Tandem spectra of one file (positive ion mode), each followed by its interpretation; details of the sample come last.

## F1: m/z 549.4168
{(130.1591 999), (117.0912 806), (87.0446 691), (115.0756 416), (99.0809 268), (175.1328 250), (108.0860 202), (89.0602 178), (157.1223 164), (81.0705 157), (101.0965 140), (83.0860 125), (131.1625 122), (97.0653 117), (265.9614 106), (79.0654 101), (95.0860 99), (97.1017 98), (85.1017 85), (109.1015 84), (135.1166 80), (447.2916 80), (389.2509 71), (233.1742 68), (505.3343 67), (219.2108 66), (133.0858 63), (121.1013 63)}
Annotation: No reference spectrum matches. No confident formula. Small ions: 130.1591 C8H20N+, 121.1013 C9H13+, 115.0756 C6H11O2+, 109.1015 C8H13+, 101.0965 C6H13O+, 99.0809 C6H11O+, 97.1017 C7H13+, 97.0653 C6H9O+, 95.0860 C7H11+, 89.0602 C4H9O2+, 87.0446 C4H7O2+, 85.1017 C6H13+, 83.0860 C6H11+, 81.0705 C6H9+. Possible markers: 89.0602 (polyethylene glycol unit). Observed at 4916 s.

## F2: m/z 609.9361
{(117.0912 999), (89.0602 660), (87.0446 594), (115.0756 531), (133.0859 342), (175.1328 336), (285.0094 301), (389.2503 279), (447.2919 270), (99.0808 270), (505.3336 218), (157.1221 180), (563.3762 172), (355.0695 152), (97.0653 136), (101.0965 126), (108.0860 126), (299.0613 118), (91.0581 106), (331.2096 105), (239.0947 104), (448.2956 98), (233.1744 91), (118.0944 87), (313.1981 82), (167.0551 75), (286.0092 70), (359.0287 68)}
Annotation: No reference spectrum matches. No confident formula. Small ions: 115.0756 C6H11O2+, 101.0965 C6H13O+, 99.0808 C6H11O+, 97.0653 C6H9O+, 89.0602 C4H9O2+, 87.0446 C4H7O2+. Possible markers: 89.0602 (polyethylene glycol unit). Observed at 4916 s.

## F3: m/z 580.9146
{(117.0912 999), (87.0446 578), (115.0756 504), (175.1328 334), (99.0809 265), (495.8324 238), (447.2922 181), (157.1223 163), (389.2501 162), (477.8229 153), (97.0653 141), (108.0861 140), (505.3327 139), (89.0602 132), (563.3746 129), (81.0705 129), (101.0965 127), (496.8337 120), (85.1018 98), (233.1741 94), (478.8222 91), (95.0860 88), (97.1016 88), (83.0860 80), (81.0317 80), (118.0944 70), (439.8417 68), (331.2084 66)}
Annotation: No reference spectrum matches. No confident formula. Small ions: 115.0756 C6H11O2+, 101.0965 C6H13O+, 99.0809 C6H11O+, 97.1016 C7H13+, 97.0653 C6H9O+, 95.0860 C7H11+, 89.0602 C4H9O2+, 87.0446 C4H7O2+, 85.1018 C6H13+, 83.0860 C6H11+, 81.0705 C6H9+. Observed at 4916 s.

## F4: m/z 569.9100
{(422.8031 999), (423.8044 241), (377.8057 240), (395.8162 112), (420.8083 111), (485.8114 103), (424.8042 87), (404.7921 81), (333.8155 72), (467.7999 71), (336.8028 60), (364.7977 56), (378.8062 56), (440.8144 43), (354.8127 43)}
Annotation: Reads as inorganic or metal-containing ion. Observed at 4917 s.

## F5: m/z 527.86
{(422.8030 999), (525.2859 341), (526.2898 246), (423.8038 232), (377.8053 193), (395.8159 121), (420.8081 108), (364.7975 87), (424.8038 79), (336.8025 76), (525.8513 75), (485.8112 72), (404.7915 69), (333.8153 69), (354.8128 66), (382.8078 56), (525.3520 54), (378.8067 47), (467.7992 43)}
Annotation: Reads as inorganic or metal-containing ion. Observed at 4918 s.

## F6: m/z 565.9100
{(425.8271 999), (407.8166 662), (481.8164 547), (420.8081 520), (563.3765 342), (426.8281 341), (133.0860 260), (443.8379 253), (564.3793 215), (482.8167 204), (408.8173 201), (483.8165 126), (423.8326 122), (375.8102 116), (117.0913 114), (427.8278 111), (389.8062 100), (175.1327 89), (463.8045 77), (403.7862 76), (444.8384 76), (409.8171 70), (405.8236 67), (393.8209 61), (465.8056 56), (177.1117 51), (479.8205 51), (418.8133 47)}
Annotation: Reads as inorganic or metal-containing ion. Observed at 4919 s.

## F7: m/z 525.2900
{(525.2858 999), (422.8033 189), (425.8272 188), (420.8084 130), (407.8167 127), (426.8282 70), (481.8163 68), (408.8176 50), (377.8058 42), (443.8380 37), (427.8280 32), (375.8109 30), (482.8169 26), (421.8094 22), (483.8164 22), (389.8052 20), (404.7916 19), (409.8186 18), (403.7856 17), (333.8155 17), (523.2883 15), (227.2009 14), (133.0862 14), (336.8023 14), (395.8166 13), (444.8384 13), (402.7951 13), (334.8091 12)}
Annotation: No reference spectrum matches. No confident formula. Observed at 4919 s.

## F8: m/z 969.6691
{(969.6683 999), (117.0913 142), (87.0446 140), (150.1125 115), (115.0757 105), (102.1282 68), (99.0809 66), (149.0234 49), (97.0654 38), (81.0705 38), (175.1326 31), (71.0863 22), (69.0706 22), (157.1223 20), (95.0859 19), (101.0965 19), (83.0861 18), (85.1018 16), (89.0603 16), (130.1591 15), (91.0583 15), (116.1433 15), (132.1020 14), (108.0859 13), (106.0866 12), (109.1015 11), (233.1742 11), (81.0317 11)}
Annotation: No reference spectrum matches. No confident formula. Small ions: 150.1125 C6H16NO3+, 130.1591 C8H20N+, 117.0913 C6H13O2+, 116.1433 C7H18N+, 115.0757 C6H11O2+, 109.1015 C8H13+, 106.0866 C4H12NO2+, 102.1282 C6H16N+, 101.0965 C6H13O+, 99.0809 C6H11O+, 97.0654 C6H9O+, 95.0859 C7H11+, 89.0603 C4H9O2+, 87.0446 C4H7O2+, 85.1018 C6H13+, 83.0861 C6H11+, 81.0705 C6H9+, 71.0863 C5H11+, 69.0706 C5H9+. Observed at 4919 s.

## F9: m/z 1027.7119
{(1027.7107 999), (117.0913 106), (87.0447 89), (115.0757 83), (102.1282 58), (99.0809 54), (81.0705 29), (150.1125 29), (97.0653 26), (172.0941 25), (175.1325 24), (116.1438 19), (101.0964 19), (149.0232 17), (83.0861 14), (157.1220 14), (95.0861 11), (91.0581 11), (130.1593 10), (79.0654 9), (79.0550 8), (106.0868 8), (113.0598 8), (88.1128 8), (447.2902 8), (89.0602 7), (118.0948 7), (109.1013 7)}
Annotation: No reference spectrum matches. No confident formula. Small ions: 150.1125 C6H16NO3+, 130.1593 C8H20N+, 117.0913 C6H13O2+, 116.1438 C7H18N+, 115.0757 C6H11O2+, 109.1013 C8H13+, 106.0868 C4H12NO2+, 102.1282 C6H16N+, 101.0964 C6H13O+, 99.0809 C6H11O+, 97.0653 C6H9O+, 95.0861 C7H11+, 89.0602 C4H9O2+, 88.1128 C5H14N+, 87.0447 C4H7O2+, 83.0861 C6H11+, 81.0705 C6H9+, 79.0550 C6H7+. Observed at 4919 s.

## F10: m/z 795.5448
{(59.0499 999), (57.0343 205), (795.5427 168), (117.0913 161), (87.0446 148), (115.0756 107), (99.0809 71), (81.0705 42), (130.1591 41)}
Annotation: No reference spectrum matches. No confident formula. Small ions: 117.0913 C6H13O2+, 115.0756 C6H11O2+, 99.0809 C6H11O+, 87.0446 C4H7O2+, 59.0499 C3H7O+, 57.0343 C3H5O+. Observed at 4919 s.

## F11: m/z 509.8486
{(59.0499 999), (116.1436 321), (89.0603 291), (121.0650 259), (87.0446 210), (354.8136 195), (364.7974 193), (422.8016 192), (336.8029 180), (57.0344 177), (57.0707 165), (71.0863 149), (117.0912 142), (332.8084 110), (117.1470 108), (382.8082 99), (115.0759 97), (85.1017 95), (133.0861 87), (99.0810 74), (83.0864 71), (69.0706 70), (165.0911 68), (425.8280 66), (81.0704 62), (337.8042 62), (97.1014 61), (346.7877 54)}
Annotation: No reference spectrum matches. No confident formula. Small ions: 121.0650 C8H9O+, 116.1436 C7H18N+, 115.0759 C6H11O2+, 99.0810 C6H11O+, 97.1014 C7H13+, 89.0603 C4H9O2+, 87.0446 C4H7O2+, 85.1017 C6H13+, 83.0864 C6H11+, 81.0704 C6H9+, 71.0863 C5H11+, 69.0706 C5H9+, 59.0499 C3H7O+, 57.0707 C4H9+, 57.0344 C3H5O+. Possible markers: 89.0603 (polyethylene glycol unit). Observed at 4930 s.

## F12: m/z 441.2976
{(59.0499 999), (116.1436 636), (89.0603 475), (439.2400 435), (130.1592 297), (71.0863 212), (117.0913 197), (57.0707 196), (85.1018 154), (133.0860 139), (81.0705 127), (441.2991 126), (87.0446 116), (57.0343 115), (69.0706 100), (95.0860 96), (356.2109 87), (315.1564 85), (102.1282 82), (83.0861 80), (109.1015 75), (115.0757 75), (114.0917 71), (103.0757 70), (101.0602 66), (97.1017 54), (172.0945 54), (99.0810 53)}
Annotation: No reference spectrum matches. No confident formula. Small ions: 130.1592 C8H20N+, 117.0913 C6H13O2+, 116.1436 C7H18N+, 115.0757 C6H11O2+, 114.0917 C6H12NO+, 109.1015 C8H13+, 103.0757 C5H11O2+, 102.1282 C6H16N+, 101.0602 C5H9O2+, 99.0810 C6H11O+, 97.1017 C7H13+, 95.0860 C7H11+, 89.0603 C4H9O2+, 87.0446 C4H7O2+, 85.1018 C6H13+, 83.0861 C6H11+, 81.0705 C6H9+, 71.0863 C5H11+, 69.0706 C5H9+, 59.0499 C3H7O+, 57.0707 C4H9+, 57.0343 C3H5O+. Possible markers: 89.0603 (polyethylene glycol unit). Observed at 4931 s.

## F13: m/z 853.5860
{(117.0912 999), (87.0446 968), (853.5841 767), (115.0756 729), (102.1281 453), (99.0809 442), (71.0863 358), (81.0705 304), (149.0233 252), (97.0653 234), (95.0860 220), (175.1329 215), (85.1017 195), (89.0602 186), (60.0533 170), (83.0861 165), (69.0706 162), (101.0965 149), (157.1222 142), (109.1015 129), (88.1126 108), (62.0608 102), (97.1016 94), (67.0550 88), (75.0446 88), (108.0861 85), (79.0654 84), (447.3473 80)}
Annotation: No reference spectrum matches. No confident formula. Small ions: 117.0912 C6H13O2+, 115.0756 C6H11O2+, 109.1015 C8H13+, 102.1281 C6H16N+, 101.0965 C6H13O+, 99.0809 C6H11O+, 97.1016 C7H13+, 97.0653 C6H9O+, 95.0860 C7H11+, 89.0602 C4H9O2+, 88.1126 C5H14N+, 87.0446 C4H7O2+, 85.1017 C6H13+, 83.0861 C6H11+, 81.0705 C6H9+, 75.0446 C3H7O2+, 71.0863 C5H11+, 69.0706 C5H9+, 67.0550 C5H7+, 62.0608 C2H8NO+. Possible markers: 89.0602 (polyethylene glycol unit). Observed at 4932 s.

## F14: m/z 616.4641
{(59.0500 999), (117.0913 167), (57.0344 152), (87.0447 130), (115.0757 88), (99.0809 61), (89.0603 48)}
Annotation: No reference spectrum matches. No confident formula. Small ions: 117.0913 C6H13O2+, 115.0757 C6H11O2+, 99.0809 C6H11O+, 87.0447 C4H7O2+, 59.0500 C3H7O+, 57.0344 C3H5O+. Observed at 4942 s.

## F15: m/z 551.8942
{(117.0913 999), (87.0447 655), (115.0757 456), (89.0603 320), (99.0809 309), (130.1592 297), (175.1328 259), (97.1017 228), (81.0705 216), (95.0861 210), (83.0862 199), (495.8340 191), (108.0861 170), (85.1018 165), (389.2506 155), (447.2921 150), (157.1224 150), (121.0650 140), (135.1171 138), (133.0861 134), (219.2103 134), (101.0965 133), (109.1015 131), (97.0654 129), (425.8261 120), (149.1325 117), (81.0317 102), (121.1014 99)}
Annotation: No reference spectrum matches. No confident formula. Small ions: 149.1325 C11H17+, 135.1171 C10H15+, 130.1592 C8H20N+, 121.1014 C9H13+, 117.0913 C6H13O2+, 115.0757 C6H11O2+, 109.1015 C8H13+, 101.0965 C6H13O+, 99.0809 C6H11O+, 97.1017 C7H13+, 97.0654 C6H9O+, 95.0861 C7H11+, 89.0603 C4H9O2+, 87.0447 C4H7O2+, 85.1018 C6H13+, 83.0862 C6H11+, 81.0705 C6H9+. Possible markers: 89.0603 (polyethylene glycol unit). Observed at 4942 s.

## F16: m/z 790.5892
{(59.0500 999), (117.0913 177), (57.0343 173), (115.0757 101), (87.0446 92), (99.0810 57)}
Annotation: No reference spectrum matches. No confident formula. Small ions: 117.0913 C6H13O2+, 115.0757 C6H11O2+, 99.0810 C6H11O+, 87.0446 C4H7O2+, 59.0500 C3H7O+, 57.0343 C3H5O+. Observed at 4947 s.

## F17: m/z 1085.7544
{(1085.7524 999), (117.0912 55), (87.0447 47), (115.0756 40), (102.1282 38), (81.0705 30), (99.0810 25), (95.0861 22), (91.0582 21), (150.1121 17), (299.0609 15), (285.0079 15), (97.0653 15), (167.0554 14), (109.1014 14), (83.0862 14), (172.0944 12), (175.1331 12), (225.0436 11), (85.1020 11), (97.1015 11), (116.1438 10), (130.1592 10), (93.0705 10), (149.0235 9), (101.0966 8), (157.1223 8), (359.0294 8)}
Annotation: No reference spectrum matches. No confident formula. Small ions: 130.1592 C8H20N+, 116.1438 C7H18N+, 115.0756 C6H11O2+, 109.1014 C8H13+, 102.1282 C6H16N+, 101.0966 C6H13O+, 99.0810 C6H11O+, 97.1015 C7H13+, 97.0653 C6H9O+, 95.0861 C7H11+, 93.0705 C7H9+, 87.0447 C4H7O2+, 85.1020 C6H13+, 83.0862 C6H11+, 81.0705 C6H9+. Observed at 4949 s.

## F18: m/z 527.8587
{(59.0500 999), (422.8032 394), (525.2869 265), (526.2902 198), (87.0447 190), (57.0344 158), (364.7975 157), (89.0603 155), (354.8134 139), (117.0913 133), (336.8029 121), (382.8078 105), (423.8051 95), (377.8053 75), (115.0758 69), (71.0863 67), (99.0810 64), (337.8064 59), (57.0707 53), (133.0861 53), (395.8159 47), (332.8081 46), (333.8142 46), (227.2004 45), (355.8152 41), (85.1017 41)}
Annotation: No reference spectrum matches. No confident formula. Small ions: 117.0913 C6H13O2+, 115.0758 C6H11O2+, 99.0810 C6H11O+, 89.0603 C4H9O2+, 87.0447 C4H7O2+, 71.0863 C5H11+, 59.0500 C3H7O+, 57.0707 C4H9+, 57.0344 C3H5O+. Possible markers: 89.0603 (polyethylene glycol unit). Observed at 4950 s.

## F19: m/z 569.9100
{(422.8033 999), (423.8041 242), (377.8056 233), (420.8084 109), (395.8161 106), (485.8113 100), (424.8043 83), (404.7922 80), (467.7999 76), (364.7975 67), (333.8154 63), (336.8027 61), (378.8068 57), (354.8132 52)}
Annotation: Reads as inorganic or metal-containing ion. Observed at 4954 s.

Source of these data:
Species: Theonella swinhoei
MS platform: Q Exactive
Preparation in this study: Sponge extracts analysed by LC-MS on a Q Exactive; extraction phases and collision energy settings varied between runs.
Dataset: Theonella swinhoei (white chemotype)
MassIVE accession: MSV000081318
